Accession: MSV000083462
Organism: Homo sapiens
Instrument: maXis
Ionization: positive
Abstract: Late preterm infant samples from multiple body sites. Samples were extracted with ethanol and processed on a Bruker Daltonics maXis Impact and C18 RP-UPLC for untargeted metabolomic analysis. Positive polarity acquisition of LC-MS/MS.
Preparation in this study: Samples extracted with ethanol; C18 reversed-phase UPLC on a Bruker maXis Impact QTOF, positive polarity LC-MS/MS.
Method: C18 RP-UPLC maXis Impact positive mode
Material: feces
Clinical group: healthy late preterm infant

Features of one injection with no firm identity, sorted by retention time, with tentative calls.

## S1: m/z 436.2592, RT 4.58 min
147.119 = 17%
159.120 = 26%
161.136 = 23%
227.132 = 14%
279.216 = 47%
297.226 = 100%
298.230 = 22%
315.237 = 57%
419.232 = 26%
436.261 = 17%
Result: The ion is C20H38NO9+. A better scan would help confirm this.

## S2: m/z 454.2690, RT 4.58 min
145.103 = 22% C11H13+
147.120 = 26% C8H19S+
159.121 = 36% C9H19S+
186.062 = 31%
211.150 = 24%
253.200 = 100% C16H29S+
279.216 = 93%
297.227 = 51% C18H33OS+
451.274 = 60%
452.275 = 25%
Result: Likely formula C24H39NO5S ([M+H]+, ion C24H40NO5S+). Class: Steroids and steroid derivatives.

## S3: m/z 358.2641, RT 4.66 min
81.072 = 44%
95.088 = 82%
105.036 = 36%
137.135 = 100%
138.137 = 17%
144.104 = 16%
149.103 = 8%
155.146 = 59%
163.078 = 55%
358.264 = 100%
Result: Best ion formula, uncertain: C19H36NO5+. A better scan would help confirm this.

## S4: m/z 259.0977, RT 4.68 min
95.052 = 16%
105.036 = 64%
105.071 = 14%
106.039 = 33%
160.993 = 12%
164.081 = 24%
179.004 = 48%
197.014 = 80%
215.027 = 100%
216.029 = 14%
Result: Best ion formula, uncertain: C13H16NaO4+. Another ion of the same compound would help confirm this. Some main peaks are unassigned, so the spectrum may be mixed.

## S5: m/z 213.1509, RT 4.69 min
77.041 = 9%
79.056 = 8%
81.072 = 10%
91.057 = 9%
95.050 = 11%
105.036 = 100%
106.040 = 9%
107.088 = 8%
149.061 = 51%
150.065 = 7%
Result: Best ion formula, uncertain: C12H21O3+. Another ion of the same compound would help confirm this. Some main peaks are unassigned, so the spectrum may be mixed.

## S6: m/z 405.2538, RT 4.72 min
97.103 = 56% C7H13+
107.087 = 29% C8H11+
125.098 = 100% C8H13O+
153.091 = 19% C9H13O2+
171.103 = 46% C9H15O3+
189.114 = 68% C9H17O4+
217.146 = 52% C11H21O4+
227.130 = 67% C12H19O4+
245.142 = 73% C12H21O5+
387.243 = 48% C20H35O7+
Result: Best ion formula, uncertain: C20H37O8+.

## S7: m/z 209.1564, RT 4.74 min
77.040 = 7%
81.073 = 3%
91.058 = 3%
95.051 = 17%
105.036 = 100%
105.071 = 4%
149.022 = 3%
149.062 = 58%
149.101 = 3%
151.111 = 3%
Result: The ion is C13H21O2+. A better scan would help confirm this. Some main peaks are unassigned, so the spectrum may be mixed.

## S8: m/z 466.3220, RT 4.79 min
158.083 = 28% C7H12NO3+
199.151 = 20% C15H19+
209.134 = 20% C16H17+
213.166 = 22% C16H21+
227.145 = 24% C16H19O+
319.245 = 38% C24H31+
337.256 = 78%
338.260 = 24%
412.290 = 100% C26H38NO3+
413.293 = 31%
Result: Likely glycocholic acid, CC(CCC(=O)NCC(=O)O)C1CCC2C3C(O)CC4CC(O)CCC4(C)C3CC(O)C12C (C26H43NO6, [M+H]+). Class: Steroids and steroid derivatives.
Candidates for C26H43NO6 [M+H]+, with the chance of each: 0.88 glycocholic acid, CC(CCC(=O)NCC(=O)O)C1CCC2C3C(O)CC4CC(O)CCC4(C)C3CC(O)C12C; 0.12 none of these

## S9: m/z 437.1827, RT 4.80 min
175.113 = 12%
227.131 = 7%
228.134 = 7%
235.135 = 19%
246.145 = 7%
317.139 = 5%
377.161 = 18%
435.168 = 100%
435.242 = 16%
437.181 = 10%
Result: Likely formula C20H30O9 ([M+Na]+, ion C20H30NaO9+). Some main peaks are unassigned, so the spectrum may be mixed.

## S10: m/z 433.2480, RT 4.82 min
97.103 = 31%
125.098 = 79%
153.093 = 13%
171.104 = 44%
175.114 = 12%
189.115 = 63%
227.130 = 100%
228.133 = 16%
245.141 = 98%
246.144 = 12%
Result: Reads as magnesium adduct ion (MgC18H39N3O5S+).

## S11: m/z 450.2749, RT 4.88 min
97.103 = 14% C7H13+
125.097 = 40% C8H13O+
171.103 = 24% C9H15O3+
189.114 = 44% C9H17O4+
227.130 = 100% C12H19O4+
228.135 = 9%
245.141 = 47% C12H21O5+
246.144 = 6%
397.225 = 14% C21H33O7+
415.238 = 22% C21H35O8+
Result: Best ion formula, uncertain: C21H40NO9+.

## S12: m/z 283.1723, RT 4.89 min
91.056 = 6% C7H7+
105.036 = 10% C7H5O+
107.051 = 100% C7H7O+
108.055 = 6%
121.102 = 7% C9H13+
133.065 = 14% C9H9O+
147.079 = 15% C10H11O+
189.129 = 7% C13H17O+
197.014 = 6%
215.026 = 12%
Result: Best ion formula, uncertain: C19H23O2+. A better scan would help confirm this.

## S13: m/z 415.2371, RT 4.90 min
83.087 = 29% C6H11+
97.103 = 67% C7H13+
107.088 = 26% C8H11+
125.098 = 100% C8H13O+
135.082 = 18% C9H11O+
171.103 = 33% C9H15O3+
189.114 = 48% C9H17O4+
227.130 = 56% C12H19O4+
228.132 = 15%
415.234 = 27% precursor
Result: Best ion formula, uncertain: C21H35O8+.

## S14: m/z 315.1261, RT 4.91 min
105.035 = 33% C7H5O+
149.061 = 100% C9H9O2+
150.064 = 6%
209.063 = 10% C14H9O2+
Result: Likely Diethylene glycol dibenzoate, O=C(OCCOCCOC(=O)c1ccccc1)c1ccccc1 or a close isomer (C18H18O5, [M+H]+).
Candidates for C18H18O5 [M+H]+, with the chance of each: 0.48 Diethylene glycol dibenzoate, O=C(OCCOCCOC(=O)c1ccccc1)c1ccccc1; 0.52 none of these

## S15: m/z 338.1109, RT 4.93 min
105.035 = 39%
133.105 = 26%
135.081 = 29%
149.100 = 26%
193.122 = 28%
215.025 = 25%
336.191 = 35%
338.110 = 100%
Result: Best ion formula, uncertain: C18H18NaO5+. The selected precursor is its M+1 isotope peak.

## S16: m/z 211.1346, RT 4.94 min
77.041 = 6%
81.036 = 3%
91.055 = 3%
95.051 = 11% C6H7O+
105.035 = 100% C7H5O+
106.039 = 5%
149.061 = 41% C9H9O2+
150.063 = 4%
Result: Best ion formula, uncertain: C12H19O3+. A better scan would help confirm this.

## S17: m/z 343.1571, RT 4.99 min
93.073 = 5%
105.035 = 100% C7H5O+
106.039 = 8%
123.082 = 5% C8H11O+
135.045 = 11% C8H7O2+
149.061 = 13% C9H9O2+
163.077 = 90% C10H11O2+
164.081 = 9%
179.072 = 12% C10H11O3+
215.027 = 5%
Result: Likely formula C20H22O5 ([M+H]+, ion C20H23O5+).
Candidates for C20H22O5 [M+H]+, with the chance of each: 0.30 Di(propylene glycol) dibenzoate, CC(COCC(C)OC(=O)c1ccccc1)OC(=O)c1ccccc1; 0.16 2-(2-benzoyloxypropoxy)propyl benzoate, CC(COC(=O)c1ccccc1)OCC(C)OC(=O)c1ccccc1; 0.12 3-(3-benzoyloxypropoxy)propyl benzoate, O=C(OCCCOCCCOC(=O)c1ccccc1)c1ccccc1; 0.08 2-(1-benzoyloxypropan-2-yloxy)propyl benzoate, CC(COC(=O)c1ccccc1)OC(C)COC(=O)c1ccccc1; 0.34 none of these

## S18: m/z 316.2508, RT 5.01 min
85.030 = 8% C4H5O2+
105.035 = 37% C7H5O+
106.037 = 3%
149.061 = 100% C9H9O2+
150.064 = 12%
316.251 = 2% precursor
Result: Best ion formula, uncertain: C17H34NO4+.

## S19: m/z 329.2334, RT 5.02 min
105.034 = 22% C7H5O+
109.103 = 12% C8H13+
139.113 = 11% C9H15O+
149.061 = 100% C9H9O2+
151.112 = 9% C10H15O+
157.122 = 10% C9H17O2+
173.120 = 7% C9H17O3+
193.123 = 9%
211.135 = 8% C12H19O3+
293.215 = 13% C18H29O3+
Result: Tentatively the lipid FA 18:2;O3 (C18H32O5, [M+H]+).

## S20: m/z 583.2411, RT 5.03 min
143.086 = 26% C11H11+
201.130 = 27% C14H17O+
343.154 = 16% C18H24NaO5+
403.175 = 25% C20H28NaO7+
463.200 = 37%
464.202 = 15%
523.220 = 69%
524.221 = 18%
581.368 = 9%
583.241 = 100% precursor
Result: Best ion formula, uncertain: C26H40NaO13+.

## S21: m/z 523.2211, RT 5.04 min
117.071 = 16% C9H9+
201.128 = 20%
283.135 = 15%
403.175 = 21%
463.194 = 57% C22H32NaO9+
464.201 = 16%
520.308 = 16%
521.317 = 41%
521.341 = 46%
523.221 = 100% precursor
Result: Likely formula C24H36O11 ([M+Na]+, ion C24H36NaO11+). A better scan would help confirm this.

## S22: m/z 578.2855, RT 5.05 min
143.086 = 27% C11H11+
201.128 = 37% C14H17O+
261.112 = 52% C15H17O4+
261.150 = 11% C16H21O3+
262.114 = 14%
337.107 = 100%
338.111 = 24%
365.142 = 13% C15H25O10+
463.196 = 10% C24H31O9+
523.222 = 11%
Result: Likely formula C26H40O13 ([M+NH4]+, ion C26H44NO13+). A better scan would help confirm this.

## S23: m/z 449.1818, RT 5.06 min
125.098 = 4% C8H13O+
171.103 = 4% C9H15O3+
241.145 = 5% C13H21O4+
245.141 = 4% C12H21O5+
259.155 = 5%
333.097 = 28% C15H18NaO7+
334.102 = 4%
447.239 = 6%
447.288 = 5%
449.181 = 100% precursor
Result: Best ion formula, uncertain: C21H30NaO9+. A better scan would help confirm this.

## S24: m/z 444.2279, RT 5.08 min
105.033 = 10% C7H5O+
119.086 = 10% C9H11+
121.101 = 12% C9H13+
145.050 = 11% C6H9O4+
149.061 = 100% C9H9O2+
150.066 = 19%
163.077 = 25% C10H11O2+
227.128 = 12% C12H19O4+
233.079 = 37%
245.143 = 14%
Result: Likely formula C21H30O9 ([M+NH4]+, ion C21H34NO9+). A better scan would help confirm this.

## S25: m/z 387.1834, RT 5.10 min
93.071 = 4% C7H9+
105.071 = 100% C8H9+
106.071 = 9%
121.066 = 15% C8H9O+
133.103 = 4%
137.095 = 4%
147.082 = 4% C10H11O+
149.060 = 10% C9H9O2+
163.079 = 5%
387.181 = 5% precursor
Result: Tentatively Cc1ccc(C2OC3COC(c4ccc(C)cc4)OC3C(C(O)CO)O2)cc1 (C22H26O6, [M+H]+).
Candidates for C22H26O6 [M+H]+, with the chance of each: 0.50 Cc1ccc(C2OC3COC(c4ccc(C)cc4)OC3C(C(O)CO)O2)cc1; 0.05 Cc1ccc(C2OCC(C3OC(c4ccc(C)cc4)OC3C(O)CO)O2)cc1; 0.04 Cc1ccc(C2OCC(C(O)C(O)C3COC(c4ccc(C)cc4)O3)O2)cc1; 0.41 none of these

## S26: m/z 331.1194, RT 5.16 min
105.035 = 27% C7H5O+
121.029 = 61% C7H5O2+
122.032 = 3%
149.060 = 100% C9H9O2+
150.063 = 9%
165.056 = 57% C9H9O3+
166.058 = 5%
Result: Likely formula C18H18O6 ([M+H]+, ion C18H19O6+). Class: Benzene and substituted derivatives. A better scan would help confirm this.
Candidates for C18H18O6 [M+H]+, with the chance of each: 0.15 O=C(OCCOCCOC(=O)c1ccc(O)cc1)c1ccccc1 (in silico); 0.06 O=C(OCCOCCOC(=O)c1ccccc1O)c1ccccc1 (in silico); 0.79 none of these

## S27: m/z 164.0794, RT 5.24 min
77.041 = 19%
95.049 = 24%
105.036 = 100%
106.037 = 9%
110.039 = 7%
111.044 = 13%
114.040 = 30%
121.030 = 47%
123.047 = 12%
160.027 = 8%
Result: Best ion formula, uncertain: C10H11O2+. The selected precursor is its M+1 isotope peak.

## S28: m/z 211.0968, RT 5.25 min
77.039 = 9% C6H5+ phenyl
95.050 = 14% C6H7O+
105.035 = 100% C7H5O+ benzoyl
106.039 = 5%
149.061 = 51% C9H9O2+
150.064 = 6%
152.063 = 4%
153.070 = 3%
209.063 = 3%
Result: Likely 2-(2-Hydroxyethoxy)ethyl benzoate, O=C(OCCOCCO)c1ccccc1 (C11H14O4, [M+H]+). Class: Benzene and substituted derivatives.
Candidates for C11H14O4 [M+H]+, with the chance of each: 0.75 2-(2-Hydroxyethoxy)ethyl benzoate, O=C(OCCOCCO)c1ccccc1; 0.25 none of these

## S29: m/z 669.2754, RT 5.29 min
169.101 = 9%
227.143 = 22%
337.106 = 12%
353.102 = 13%
489.211 = 15% C24H34NaO9+
549.233 = 30%
550.237 = 9%
609.256 = 50%
610.258 = 21%
669.276 = 100% precursor
Result: Best ion formula, uncertain: C30H46NaO15+.

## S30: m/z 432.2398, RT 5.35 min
93.071 = 17% C7H9+
105.071 = 100% C8H9+
106.074 = 11%
121.066 = 52% C8H9O+
125.096 = 10% C8H13O+
129.054 = 9% C6H9O3+
147.068 = 9%
227.126 = 14% C12H19O4+
267.121 = 9% C14H19O5+
413.254 = 9%
Result: Best ion formula, uncertain: C24H34NO6+.

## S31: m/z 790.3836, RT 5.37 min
105.071 = 81% C8H9+
106.074 = 12%
121.065 = 48% C8H9O+
129.056 = 15% C6H9O3+
147.065 = 16% C6H11O4+
267.123 = 33% C14H19O5+
387.182 = 88% C22H27O6+
388.184 = 23%
409.163 = 100%
410.167 = 16%
Result: Best ion formula, uncertain: C44H56NO12+. Another ion of the same compound would help confirm this.

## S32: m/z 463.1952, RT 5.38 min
126.022 = 9%
135.117 = 5% C10H15+
149.134 = 4% C11H17+
159.116 = 3%
161.133 = 4% C12H17+
201.164 = 5%
243.083 = 10%
347.113 = 19% C16H20NaO7+
461.254 = 6%
463.195 = 100% precursor
Result: Best ion formula, uncertain: C22H32NaO9+. A better scan would help confirm this.

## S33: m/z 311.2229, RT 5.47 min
105.033 = 42% C7H5O+
119.050 = 16% C8H7O+
119.085 = 5% C9H11+
131.086 = 5% C10H11+
142.078 = 5%
147.043 = 5% C9H7O2+
149.060 = 100% C9H9O2+
157.102 = 6% C12H13+
275.205 = 4%
309.206 = 4%
Result: The ion is C18H31O4+. A better scan would help confirm this.

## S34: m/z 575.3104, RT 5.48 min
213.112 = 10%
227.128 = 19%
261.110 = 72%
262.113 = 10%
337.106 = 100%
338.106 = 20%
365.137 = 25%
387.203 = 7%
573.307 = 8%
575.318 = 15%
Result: Best ion formula, uncertain: C28H47O12+. A better scan would help confirm this. Some main peaks are unassigned, so the spectrum may be mixed.
